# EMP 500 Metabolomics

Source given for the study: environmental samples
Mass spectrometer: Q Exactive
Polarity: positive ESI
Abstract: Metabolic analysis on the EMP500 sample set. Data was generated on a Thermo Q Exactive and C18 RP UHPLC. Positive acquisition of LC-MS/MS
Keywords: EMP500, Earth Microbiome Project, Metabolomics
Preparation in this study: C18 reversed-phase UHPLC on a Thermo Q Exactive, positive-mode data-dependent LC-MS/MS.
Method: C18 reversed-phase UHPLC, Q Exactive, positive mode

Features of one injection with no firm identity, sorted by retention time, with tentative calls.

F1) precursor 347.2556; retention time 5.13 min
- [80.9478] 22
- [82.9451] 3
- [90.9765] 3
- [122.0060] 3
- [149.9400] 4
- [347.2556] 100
Ion formula C20H36NaO3+; adduct and structure open. This ion alone may not settle the call.

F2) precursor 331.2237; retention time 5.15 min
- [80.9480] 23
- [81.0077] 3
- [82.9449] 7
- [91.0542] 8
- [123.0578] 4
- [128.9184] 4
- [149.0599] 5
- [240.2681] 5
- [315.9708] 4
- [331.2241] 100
Ion formula C19H32NaO3+; adduct and structure open. This ion alone may not settle the call.

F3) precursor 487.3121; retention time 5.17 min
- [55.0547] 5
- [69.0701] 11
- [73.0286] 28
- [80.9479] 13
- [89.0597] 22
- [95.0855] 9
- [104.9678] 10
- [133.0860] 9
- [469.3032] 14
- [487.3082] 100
Mass differences fit H2O to 469.3032. By mass alone: 133.0860 C6H13O3+, 95.0855 C7H11+, 89.0597 C4H9O2+, 73.0286 C3H5O2+, 69.0701 C5H9+, 55.0547 C4H7+. Ranked ion formulas (unconfirmed): C23H43N4O7+, score 0.17.

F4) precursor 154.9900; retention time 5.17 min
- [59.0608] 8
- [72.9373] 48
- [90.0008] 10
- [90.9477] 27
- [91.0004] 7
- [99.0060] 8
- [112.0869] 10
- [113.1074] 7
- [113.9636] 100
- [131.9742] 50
Likely inorganic or metal-containing ion.

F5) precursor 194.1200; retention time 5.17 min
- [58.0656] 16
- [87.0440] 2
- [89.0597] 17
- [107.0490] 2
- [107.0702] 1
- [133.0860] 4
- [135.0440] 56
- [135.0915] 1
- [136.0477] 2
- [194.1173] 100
C11H16NO2+; most likely C11H15NO2 as [M+H]+. No structure assigned.
Annotated peaks: 194.1173 = C11H16NO2+ precursor | 135.0440 = C8H7O2+ (loss of C3H9N) | 107.0490 = C7H7O+ (loss of C4H9NO) | 58.0656 = C3H8N+
Possible structures for C11H15NO2 [M+H]+ (probability): Butyl 4-aminobenzoate, CCCCOC(=O)c1ccc(N)cc1 (20%) | pentyl pyridine-4-carboxylate, CCCCCOC(=O)c1ccncc1 (4%) | not listed (76%)

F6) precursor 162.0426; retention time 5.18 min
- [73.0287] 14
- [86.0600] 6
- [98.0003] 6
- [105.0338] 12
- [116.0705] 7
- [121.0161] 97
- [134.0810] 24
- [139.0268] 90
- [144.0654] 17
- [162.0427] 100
Probably not a sample metabolite as such: calcium adduct ion, CaC2H10N4O2+.

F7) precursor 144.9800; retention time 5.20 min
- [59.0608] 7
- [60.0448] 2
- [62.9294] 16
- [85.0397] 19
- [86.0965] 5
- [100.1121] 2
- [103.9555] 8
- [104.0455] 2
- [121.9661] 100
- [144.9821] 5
Likely inorganic or metal-containing ion. This scan alone may not settle the call.

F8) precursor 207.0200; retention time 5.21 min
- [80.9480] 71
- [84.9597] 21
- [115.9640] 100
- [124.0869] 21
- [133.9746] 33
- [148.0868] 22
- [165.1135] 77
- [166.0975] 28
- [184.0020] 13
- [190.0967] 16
Not annotated.
